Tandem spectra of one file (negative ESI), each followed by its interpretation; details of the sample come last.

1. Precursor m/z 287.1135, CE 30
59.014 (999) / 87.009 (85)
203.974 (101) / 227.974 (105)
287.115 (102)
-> Fragments: 87.009 C3H3O3-, 59.014 C2H3O2-. Tentative composition C13H19O7-. The spectrum may be mixed. Retention 9.9 min.

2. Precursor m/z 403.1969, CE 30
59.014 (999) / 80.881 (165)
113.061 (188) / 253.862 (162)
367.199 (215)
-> Tentative composition C19H31O9-. The spectrum may be mixed. Retention 9.9 min.

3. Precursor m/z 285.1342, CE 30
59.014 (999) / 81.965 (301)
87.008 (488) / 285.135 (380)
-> Ion formula C14H21O6-; adduct and structure open. A better scan would help confirm this. The spectrum may be mixed. Retention 9.9 min.

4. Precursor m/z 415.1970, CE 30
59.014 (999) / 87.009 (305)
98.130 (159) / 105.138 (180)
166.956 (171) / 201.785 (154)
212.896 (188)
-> Peaks explained: 87.009 C3H3O3-, 59.014 C2H3O2-. Tentative composition C20H31O9-. The spectrum may be mixed. Retention 9.9 min.

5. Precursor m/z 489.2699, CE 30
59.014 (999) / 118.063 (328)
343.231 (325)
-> Tentative composition C24H41O10-. This ion alone may not settle the call. The spectrum may be mixed. Retention 9.9 min.

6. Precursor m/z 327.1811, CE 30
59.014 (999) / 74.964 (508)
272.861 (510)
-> Tentative composition C17H27O6-. The spectrum may be mixed. Retention 9.9 min.

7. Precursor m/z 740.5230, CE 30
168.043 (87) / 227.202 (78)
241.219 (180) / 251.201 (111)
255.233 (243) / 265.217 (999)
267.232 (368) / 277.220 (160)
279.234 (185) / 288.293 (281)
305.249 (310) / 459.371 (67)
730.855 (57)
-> Tentative composition C41H75NO8P-. Retention 9.9 min.

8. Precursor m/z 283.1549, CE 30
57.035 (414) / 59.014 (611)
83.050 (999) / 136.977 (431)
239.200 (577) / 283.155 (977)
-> Ion formula C15H23O5-; adduct and structure open. A better scan would help confirm this. The spectrum may be mixed. Retention 9.9 min.

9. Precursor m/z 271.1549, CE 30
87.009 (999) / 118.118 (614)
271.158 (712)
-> Tentative composition C14H23O5-. A better scan would help confirm this. The spectrum may be mixed. Retention 9.9 min.

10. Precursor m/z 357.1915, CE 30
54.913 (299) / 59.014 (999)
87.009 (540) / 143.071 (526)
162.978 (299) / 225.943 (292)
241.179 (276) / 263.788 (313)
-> Ion formula C18H29O7-; adduct and structure open. A better scan would help confirm this. The spectrum may be mixed. Retention 10.0 min.

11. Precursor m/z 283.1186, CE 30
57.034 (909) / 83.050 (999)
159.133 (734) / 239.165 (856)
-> Tentative composition C14H19O6-. The spectrum may be mixed. Retention 10.0 min.

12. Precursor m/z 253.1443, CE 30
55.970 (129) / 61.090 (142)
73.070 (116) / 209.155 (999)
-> C14H21O4-; most likely C14H22O4 as [M-H]-. No structure assigned. The spectrum may be mixed. Retention 10.0 min.
Structure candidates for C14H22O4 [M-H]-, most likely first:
0.26 C=C1C(=O)OC(CCCCCCCC)C1C(=O)O
0.74 something else

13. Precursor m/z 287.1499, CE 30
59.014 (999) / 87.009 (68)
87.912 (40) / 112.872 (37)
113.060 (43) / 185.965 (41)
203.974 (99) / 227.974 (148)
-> Tentative composition C14H23O6-. The spectrum may be mixed. Retention 10.0 min.

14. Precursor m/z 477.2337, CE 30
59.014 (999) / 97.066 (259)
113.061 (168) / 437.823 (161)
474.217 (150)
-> Peaks explained: 113.061 C6H9O2-, 97.066 C6H9O-, 59.014 C2H3O2-. Tentative composition C22H37O11-. Retention 10.0 min.

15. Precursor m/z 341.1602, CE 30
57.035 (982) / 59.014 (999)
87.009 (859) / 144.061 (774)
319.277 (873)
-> Tentative composition C17H25O7-. The spectrum may be mixed. Retention 10.0 min.

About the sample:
Source: Caenorhabditis elegans
Mass spectrometer: Thermo Orbitrap ID-X Tribrid
Study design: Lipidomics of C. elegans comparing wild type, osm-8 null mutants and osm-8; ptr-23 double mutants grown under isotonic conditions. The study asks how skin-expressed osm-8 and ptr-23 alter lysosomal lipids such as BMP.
Time: day 1 adult
Medium: NGM plates with OP50, 51 mM NaCl
Genotype: wild type
Method: negative mode lipidomics, C18
Material: whole worms (day 1 adults)
Study: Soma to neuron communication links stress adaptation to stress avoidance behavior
